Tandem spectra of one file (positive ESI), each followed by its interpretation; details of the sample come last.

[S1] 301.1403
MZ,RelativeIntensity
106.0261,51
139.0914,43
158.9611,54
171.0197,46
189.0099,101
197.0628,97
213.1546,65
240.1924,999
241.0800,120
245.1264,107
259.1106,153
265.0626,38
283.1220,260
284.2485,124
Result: Best ion formula, uncertain: C16H22NaO4+. This scan alone may not settle the call. It comes off at 841 s.

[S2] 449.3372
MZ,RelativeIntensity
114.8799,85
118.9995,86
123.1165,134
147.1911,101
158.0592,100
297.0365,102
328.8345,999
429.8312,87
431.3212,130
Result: Best ion formula, uncertain: C26H45N2O4+. This scan alone may not settle the call. It comes off at 789 s.

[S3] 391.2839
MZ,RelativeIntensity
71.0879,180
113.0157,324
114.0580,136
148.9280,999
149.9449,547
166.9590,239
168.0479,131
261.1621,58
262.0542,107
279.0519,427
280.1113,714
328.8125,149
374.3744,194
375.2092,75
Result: Best ion formula, uncertain: C24H39O4+. This scan alone may not settle the call. Some main peaks are unassigned, so the spectrum may be mixed. It comes off at 825 s.

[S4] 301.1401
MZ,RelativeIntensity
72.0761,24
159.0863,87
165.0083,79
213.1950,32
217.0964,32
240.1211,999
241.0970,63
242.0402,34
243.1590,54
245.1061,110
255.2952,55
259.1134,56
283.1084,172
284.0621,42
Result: Ion formula C16H22NaO4+; adduct and structure open. Another ion of the same compound would help confirm this. It comes off at 809 s.

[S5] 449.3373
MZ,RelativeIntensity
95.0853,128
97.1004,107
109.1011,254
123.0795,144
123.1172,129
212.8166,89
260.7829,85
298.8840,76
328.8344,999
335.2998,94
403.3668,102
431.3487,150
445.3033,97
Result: Best ion formula, uncertain: C26H45N2O4+. This scan alone may not settle the call. It comes off at 835 s.

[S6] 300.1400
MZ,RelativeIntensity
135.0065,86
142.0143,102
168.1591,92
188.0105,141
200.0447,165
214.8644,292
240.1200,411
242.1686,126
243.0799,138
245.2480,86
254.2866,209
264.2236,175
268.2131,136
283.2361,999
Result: Losses from the precursor: C2H4O2 to 240.1200. No confident formula. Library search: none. It comes off at 784 s.

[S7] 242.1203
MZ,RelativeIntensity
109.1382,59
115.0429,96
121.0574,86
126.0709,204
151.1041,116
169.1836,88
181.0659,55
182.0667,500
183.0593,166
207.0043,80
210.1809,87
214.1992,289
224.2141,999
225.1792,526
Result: Best ion formula, uncertain: C12H20NO2S+. This scan alone may not settle the call. Some main peaks are unassigned, so the spectrum may be mixed. It comes off at 786 s.

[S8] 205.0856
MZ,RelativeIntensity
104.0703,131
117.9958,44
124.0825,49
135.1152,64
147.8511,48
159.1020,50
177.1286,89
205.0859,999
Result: Best ion formula, uncertain: C12H13O3+. This scan alone may not settle the call. It comes off at 818 s.

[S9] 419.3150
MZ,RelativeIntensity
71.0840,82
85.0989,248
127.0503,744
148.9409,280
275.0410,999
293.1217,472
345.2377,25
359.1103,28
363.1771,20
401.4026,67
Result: Best ion formula, uncertain: C26H43O4+. This scan alone may not settle the call. Some main peaks are unassigned, so the spectrum may be mixed. It comes off at 821 s.

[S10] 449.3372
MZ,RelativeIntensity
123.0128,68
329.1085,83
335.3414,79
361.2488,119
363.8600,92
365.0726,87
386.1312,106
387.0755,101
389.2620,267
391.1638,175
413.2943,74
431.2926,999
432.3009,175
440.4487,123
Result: Best ion formula, uncertain: C26H45N2O4+. This scan alone may not settle the call. Some main peaks are unassigned, so the spectrum may be mixed. It comes off at 790 s.

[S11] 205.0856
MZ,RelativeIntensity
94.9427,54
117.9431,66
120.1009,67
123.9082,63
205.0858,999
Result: Best ion formula, uncertain: C12H13O3+. This scan alone may not settle the call. It comes off at 827 s.

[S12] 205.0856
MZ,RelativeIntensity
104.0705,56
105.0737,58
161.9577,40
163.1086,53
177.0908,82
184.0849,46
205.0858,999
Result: Best ion formula, uncertain: C12H13O3+. It comes off at 841 s.

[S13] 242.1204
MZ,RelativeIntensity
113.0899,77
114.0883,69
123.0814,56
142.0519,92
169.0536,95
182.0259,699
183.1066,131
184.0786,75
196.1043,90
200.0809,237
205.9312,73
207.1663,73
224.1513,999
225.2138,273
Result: Best ion formula, uncertain: C12H20NO2S+. This scan alone may not settle the call. Some main peaks are unassigned, so the spectrum may be mixed. It comes off at 831 s.

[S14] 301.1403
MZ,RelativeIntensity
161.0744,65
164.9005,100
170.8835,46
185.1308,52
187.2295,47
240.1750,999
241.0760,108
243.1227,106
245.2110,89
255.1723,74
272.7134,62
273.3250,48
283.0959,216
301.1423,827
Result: Ion formula C16H22NaO4+; adduct and structure open. Another ion of the same compound would help confirm this. It comes off at 827 s.

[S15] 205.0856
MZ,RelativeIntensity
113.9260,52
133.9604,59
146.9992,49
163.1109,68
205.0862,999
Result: Best ion formula, uncertain: C12H13O3+. This scan alone may not settle the call. It comes off at 783 s.

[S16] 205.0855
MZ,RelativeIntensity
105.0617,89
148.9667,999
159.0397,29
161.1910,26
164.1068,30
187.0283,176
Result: Best ion formula, uncertain: C12H13O3+. This scan alone may not settle the call. Some main peaks are unassigned, so the spectrum may be mixed. It comes off at 850 s.

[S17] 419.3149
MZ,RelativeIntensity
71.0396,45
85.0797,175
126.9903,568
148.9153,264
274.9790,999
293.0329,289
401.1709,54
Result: Best ion formula, uncertain: C26H43O4+. This scan alone may not settle the call. Some main peaks are unassigned, so the spectrum may be mixed. It comes off at 830 s.

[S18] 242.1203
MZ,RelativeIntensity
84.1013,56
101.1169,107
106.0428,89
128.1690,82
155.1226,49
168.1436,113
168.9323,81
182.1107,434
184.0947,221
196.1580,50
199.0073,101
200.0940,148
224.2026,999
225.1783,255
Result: Best ion formula, uncertain: C12H20NO2S+. This scan alone may not settle the call. Some main peaks are unassigned, so the spectrum may be mixed. It comes off at 805 s.

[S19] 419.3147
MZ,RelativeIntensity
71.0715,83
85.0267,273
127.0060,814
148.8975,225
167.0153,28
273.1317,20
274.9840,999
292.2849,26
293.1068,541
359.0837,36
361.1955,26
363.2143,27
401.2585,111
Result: Best ion formula, uncertain: C26H43O4+. This scan alone may not settle the call. Some main peaks are unassigned, so the spectrum may be mixed. It comes off at 812 s.

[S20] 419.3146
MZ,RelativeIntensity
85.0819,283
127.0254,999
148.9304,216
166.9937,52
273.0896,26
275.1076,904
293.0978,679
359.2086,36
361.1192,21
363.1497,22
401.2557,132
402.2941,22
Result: Ion formula C26H43O4+; adduct and structure open. This scan alone may not settle the call. Some main peaks are unassigned, so the spectrum may be mixed. It comes off at 804 s.

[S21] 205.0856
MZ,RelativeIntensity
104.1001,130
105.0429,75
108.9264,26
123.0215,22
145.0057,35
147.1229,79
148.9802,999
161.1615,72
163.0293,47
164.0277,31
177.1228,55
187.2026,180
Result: Best ion formula, uncertain: C12H13O3+. This scan alone may not settle the call. Some main peaks are unassigned, so the spectrum may be mixed. It comes off at 819 s.

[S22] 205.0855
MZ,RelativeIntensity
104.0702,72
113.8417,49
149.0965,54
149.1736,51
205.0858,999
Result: Best ion formula, uncertain: C12H13O3+. This scan alone may not settle the call. It comes off at 850 s.

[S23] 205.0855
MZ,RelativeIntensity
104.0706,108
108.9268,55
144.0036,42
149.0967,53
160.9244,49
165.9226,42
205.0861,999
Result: Best ion formula, uncertain: C12H13O3+. This scan alone may not settle the call. It comes off at 809 s.

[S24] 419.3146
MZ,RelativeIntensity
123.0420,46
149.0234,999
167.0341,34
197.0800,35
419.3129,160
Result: Tentatively Diisononyl phthalate, CC(C)CCCCCCOC(=O)c1ccccc1C(=O)OCCCCCCC(C)C or a related isomer (C26H42O4, [M+H]+). Likely class: Benzene and substituted derivatives. (p = 0.62). It comes off at 803 s.
Chance of each structure for C26H42O4 [M+H]+: Diisononyl phthalate, CC(C)CCCCCCOC(=O)c1ccccc1C(=O)OCCCCCCC(C)C (62%); Octyl decyl phthalate, CCCCCCCCCCOC(=O)c1ccccc1C(=O)OCCCCCCCC (3%); Dinonyl phthalate, CCCCCCCCCOC(=O)c1ccccc1C(=O)OCCCCCCCCC (3%); other (32%)
Peak formulas, by exact mass: 149.0234: C8H5O3+; 419.3129: C26H43O4+ precursor

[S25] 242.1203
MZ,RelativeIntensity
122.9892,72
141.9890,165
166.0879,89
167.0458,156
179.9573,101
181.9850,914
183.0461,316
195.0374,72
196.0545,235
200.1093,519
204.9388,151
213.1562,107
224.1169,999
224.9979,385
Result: Losses from the precursor: C2H2O to 200.1093, C3H9N to 183.0461. No confident formula. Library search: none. It comes off at 853 s.

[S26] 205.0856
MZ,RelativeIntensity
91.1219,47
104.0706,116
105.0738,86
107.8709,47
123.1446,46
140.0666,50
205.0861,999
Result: Best ion formula, uncertain: C12H13O3+. This scan alone may not settle the call. It comes off at 801 s.

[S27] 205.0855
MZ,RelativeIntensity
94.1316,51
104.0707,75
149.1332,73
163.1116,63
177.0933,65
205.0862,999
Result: Best ion formula, uncertain: C12H13O3+. This scan alone may not settle the call. It comes off at 792 s.

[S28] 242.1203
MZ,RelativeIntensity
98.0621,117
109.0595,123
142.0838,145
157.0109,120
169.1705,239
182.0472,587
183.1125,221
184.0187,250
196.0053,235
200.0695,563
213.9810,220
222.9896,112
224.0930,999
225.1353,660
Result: Best ion formula, uncertain: C12H20NO2S+. This scan alone may not settle the call. Some main peaks are unassigned, so the spectrum may be mixed. It comes off at 814 s.

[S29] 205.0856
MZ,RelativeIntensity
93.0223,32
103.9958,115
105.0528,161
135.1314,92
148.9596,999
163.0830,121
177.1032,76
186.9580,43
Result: Best ion formula, uncertain: C12H13O3+. This scan alone may not settle the call. Some main peaks are unassigned, so the spectrum may be mixed. It comes off at 828 s.

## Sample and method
Instrument: LTQ Velos ETD
Study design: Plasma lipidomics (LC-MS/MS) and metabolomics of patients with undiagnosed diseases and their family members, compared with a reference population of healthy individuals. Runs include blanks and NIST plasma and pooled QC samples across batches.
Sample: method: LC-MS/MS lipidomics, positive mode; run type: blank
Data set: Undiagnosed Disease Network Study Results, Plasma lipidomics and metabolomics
